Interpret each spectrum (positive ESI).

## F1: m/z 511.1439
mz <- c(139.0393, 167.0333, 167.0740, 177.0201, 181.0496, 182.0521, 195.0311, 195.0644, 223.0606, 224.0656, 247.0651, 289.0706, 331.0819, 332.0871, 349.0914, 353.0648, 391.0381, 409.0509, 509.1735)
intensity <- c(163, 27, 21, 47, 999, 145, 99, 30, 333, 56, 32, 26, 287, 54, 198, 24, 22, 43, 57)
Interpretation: Mass differences fit C6H10O5 to 349.0914, C6H12O6 to 331.0819. Retention time: 171 s.

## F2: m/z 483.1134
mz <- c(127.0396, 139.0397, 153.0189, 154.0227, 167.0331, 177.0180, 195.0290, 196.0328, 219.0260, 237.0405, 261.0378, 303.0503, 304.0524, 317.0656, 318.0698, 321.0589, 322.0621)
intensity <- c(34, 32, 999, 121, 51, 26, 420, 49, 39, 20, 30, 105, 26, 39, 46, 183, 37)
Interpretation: Tentatively O=C1c2c(O)cc(O)cc2OC(c2cc(O)c(O)c(OC3OC(CO)C(O)C(O)C3O)c2)C1O or a related isomer (C21H22O13, [M+H]+). Class: Flavonoids. Retention time: 146 s.
Fragment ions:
  303.0503: C15H11O7+
  195.0290: C9H7O5+
  153.0189: C7H5O4+

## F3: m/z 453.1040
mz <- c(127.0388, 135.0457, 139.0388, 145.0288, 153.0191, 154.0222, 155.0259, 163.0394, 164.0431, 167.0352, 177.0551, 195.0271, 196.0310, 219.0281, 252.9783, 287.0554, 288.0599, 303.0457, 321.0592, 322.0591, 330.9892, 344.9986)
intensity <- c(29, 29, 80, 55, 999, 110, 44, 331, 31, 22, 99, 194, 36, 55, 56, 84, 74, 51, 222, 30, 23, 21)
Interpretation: Unknown. Retention time: 151 s.

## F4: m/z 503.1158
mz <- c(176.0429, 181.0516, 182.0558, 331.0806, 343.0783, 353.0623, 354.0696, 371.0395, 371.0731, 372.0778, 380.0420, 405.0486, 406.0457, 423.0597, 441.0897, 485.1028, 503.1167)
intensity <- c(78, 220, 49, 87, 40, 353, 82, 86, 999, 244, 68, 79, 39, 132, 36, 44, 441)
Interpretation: The ion is C22H24NaO12+. Another ion of the same compound would help confirm this. Retention time: 196 s.

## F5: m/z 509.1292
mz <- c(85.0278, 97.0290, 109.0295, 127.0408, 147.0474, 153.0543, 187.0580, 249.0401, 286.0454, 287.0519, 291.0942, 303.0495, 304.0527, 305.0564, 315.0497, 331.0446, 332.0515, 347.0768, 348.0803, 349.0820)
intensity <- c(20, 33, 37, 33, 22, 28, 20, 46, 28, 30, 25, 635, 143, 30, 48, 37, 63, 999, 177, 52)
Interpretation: Likely Syringetin-3-O-glucoside, COc1cc(-c2oc3cc(O)cc(O)c3c(=O)c2OC2OC(CO)C(O)C(O)C2O)cc(OC)c1O or a close isomer (C23H24O13, [M+H]+). Class: Flavonoids. Another ion of the same compound would help confirm this. Retention time: 220 s.
Fragment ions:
  347.0768: C17H15O8+
  249.0401: C12H9O6+

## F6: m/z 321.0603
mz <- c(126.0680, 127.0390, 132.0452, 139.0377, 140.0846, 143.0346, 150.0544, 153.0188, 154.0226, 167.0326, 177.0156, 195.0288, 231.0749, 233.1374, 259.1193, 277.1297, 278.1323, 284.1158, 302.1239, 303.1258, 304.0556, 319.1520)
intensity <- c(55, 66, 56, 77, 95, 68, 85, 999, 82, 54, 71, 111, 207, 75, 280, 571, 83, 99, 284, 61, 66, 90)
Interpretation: C15H13O8+; most likely C15H12O8 as [M+H]+. No structure assigned. Some main peaks are unassigned, so the spectrum may be mixed. Retention time: 149 s.

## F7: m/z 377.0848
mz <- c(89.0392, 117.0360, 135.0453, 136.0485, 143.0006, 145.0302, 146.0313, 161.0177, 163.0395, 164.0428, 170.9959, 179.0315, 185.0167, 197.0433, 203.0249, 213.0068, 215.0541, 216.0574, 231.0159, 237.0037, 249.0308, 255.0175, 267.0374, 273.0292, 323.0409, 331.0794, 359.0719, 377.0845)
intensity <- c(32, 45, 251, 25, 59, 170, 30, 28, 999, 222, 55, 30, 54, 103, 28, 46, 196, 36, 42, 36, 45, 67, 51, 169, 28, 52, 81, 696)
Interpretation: [M+Na]+ of C16H18O9; best candidate, uncertain: Chlorogenic Acid, O=C(C=Cc1ccc(O)c(O)c1)OC1CC(O)(C(=O)O)CC(O)C1O. Retention time: 153 s.
Fragment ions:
  377.0845: C16H18NaO9+ precursor
  331.0794: C15H16NaO7+
  215.0541: C7H12NaO6+
  197.0433: C7H10NaO5+
  163.0395: C9H7O3+
  135.0453: C8H7O2+
Possible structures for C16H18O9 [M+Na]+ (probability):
  Chlorogenic Acid, O=C(C=Cc1ccc(O)c(O)c1)OC1CC(O)(C(=O)O)CC(O)C1O, p=0.55
  Cryptochlorogenic acid, O=C(C=Cc1ccc(O)c(O)c1)OC1C(O)CC(O)(C(=O)O)CC1O, p=0.13
  1-Caffeoylquinic acid, O=C(C=Cc1ccc(O)c(O)c1)OC1(C(=O)O)CC(O)C(O)C(O)C1, p=0.05
  other, p=0.27

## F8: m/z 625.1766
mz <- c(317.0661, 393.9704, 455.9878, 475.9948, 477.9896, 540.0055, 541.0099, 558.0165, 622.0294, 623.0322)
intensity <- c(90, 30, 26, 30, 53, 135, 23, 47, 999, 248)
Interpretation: The ion is C28H33O16+. Some main peaks are unassigned, so the spectrum may be mixed. Retention time: 214 s.

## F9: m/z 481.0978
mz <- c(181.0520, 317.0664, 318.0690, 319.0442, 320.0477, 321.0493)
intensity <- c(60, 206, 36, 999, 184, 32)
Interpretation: Candidate ion formulas, none certain: C15H22N4O12P+, score 0.14. Retention time: 193 s.

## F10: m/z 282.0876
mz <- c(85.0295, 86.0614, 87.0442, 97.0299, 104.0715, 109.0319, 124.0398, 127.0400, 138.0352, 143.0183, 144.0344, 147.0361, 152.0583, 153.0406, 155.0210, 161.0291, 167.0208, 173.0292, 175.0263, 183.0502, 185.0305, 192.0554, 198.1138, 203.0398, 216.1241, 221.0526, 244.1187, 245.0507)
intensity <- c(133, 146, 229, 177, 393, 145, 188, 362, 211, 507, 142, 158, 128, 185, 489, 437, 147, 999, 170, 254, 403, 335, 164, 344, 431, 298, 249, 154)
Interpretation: Fragments with one fitting formula: 127.0400 C6H7O3+, 124.0398 C6H6NO2+, 104.0715 C4H10NO2+, 87.0442 C4H7O2+, 85.0295 C4H5O2+. Retention time: 16 s.

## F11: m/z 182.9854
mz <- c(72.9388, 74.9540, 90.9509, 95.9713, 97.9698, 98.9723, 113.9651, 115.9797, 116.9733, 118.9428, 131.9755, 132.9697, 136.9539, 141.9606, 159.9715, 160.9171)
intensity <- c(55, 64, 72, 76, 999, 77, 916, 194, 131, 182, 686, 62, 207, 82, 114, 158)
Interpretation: Likely inorganic or metal-containing ion. Retention time: 53 s.

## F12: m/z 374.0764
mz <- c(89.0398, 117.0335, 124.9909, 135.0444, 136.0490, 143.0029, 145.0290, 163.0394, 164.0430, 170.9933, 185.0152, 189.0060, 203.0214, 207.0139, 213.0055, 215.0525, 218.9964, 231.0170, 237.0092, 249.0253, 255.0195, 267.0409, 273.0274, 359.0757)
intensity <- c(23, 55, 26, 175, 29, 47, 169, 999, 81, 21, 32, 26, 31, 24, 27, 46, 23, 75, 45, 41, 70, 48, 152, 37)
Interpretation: Unassigned. Retention time: 155 s.

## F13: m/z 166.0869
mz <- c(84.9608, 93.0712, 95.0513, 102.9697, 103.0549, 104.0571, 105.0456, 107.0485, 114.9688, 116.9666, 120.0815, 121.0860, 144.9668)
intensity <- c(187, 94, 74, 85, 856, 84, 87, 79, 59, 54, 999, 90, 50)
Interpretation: Likely Phenylalanine, NC(Cc1ccccc1)C(=O)O (C9H11NO2, [M+H]+). A better scan would help confirm this. Retention time: 36 s.
Fragment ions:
  120.0815: C8H10N+ phenylalanine immonium
  103.0549: C8H7+
  93.0712: C7H9+ (piece *Cc1ccccc1)
Possible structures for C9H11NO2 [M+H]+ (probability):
  Phenylalanine, NC(Cc1ccccc1)C(=O)O, p=0.76
  other, p=0.24

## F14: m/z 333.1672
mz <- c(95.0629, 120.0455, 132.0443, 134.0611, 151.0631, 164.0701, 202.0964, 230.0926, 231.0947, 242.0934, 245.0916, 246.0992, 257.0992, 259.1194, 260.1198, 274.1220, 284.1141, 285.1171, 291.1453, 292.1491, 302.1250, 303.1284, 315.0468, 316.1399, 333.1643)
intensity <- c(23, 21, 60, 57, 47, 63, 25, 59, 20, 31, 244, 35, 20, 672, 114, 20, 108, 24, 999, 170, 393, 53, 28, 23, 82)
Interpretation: C15H21N6O3+; most likely C15H20N6O3 as [M+H]+. No structure assigned. Retention time: 194 s.

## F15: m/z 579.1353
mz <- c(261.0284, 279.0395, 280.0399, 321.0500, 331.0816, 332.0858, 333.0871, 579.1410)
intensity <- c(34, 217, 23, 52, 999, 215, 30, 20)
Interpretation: Tentatively tricin 7-(6-malonylglucoside), COc1cc(-c2cc(=O)c3c(O)cc(OC4OC(COC(=O)CC(=O)O)C(O)C(O)C4O)cc3o2)cc(OC)c1O or a related isomer (C26H26O15, [M+H]+). Retention time: 188 s.
Fragment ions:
  579.1410: C26H27O15+ precursor
  331.0816: C17H15O7+
Possible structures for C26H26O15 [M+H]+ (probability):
  tricin 7-(6-malonylglucoside), COc1cc(-c2cc(=O)c3c(O)cc(OC4OC(COC(=O)CC(=O)O)C(O)C(O)C4O)cc3o2)cc(OC)c1O, p=0.12
  other, p=0.88

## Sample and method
Source given for the study: food metagenome
Acquired on: maXis
Preparation in this study: Foods extracted in ethanol; C18 reversed-phase UHPLC on a Bruker maXis Impact, positive polarity LC-MS/MS.
This injection: method: C18 RP-UHPLC, positive mode, maXis Impact; dose: 25x dilution; material: food; extract: ethanol
Project: FOOD Project - Plate 1
Tags: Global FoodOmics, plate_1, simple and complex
